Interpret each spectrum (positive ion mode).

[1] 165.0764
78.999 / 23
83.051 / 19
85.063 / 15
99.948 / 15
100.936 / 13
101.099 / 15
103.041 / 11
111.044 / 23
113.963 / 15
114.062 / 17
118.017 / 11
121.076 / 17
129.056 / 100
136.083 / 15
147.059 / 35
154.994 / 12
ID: Precursor loses 2 H2O to 129.056. Small ions: 121.076 C7H9N2+. No formula scored well. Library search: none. Elutes at 4.4 min.

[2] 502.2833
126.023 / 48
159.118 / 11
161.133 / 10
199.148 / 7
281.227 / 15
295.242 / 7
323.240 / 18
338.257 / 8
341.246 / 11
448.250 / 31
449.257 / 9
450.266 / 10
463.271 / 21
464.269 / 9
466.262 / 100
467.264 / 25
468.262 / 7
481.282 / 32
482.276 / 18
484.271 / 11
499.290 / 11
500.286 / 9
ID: Small ions: 161.133 C12H17+, 159.118 C12H15+. No formula scored well. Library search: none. Elutes at 4.5 min.

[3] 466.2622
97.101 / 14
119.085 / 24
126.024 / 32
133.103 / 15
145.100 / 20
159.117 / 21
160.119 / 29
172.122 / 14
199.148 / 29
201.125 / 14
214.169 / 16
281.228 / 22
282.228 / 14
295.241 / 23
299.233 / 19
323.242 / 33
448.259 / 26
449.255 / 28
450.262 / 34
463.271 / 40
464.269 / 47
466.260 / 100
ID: Small ions: 133.103 C10H13+, 119.085 C9H11+, 97.101 C7H13+. No formula scored well. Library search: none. Elutes at 4.5 min.

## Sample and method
Source: Mus musculus
Acquired on: maXis 4G
Preparation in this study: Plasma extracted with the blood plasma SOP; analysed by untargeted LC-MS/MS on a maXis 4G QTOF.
Group: germ-free mouse
Project: Nobel twin study blood plasma
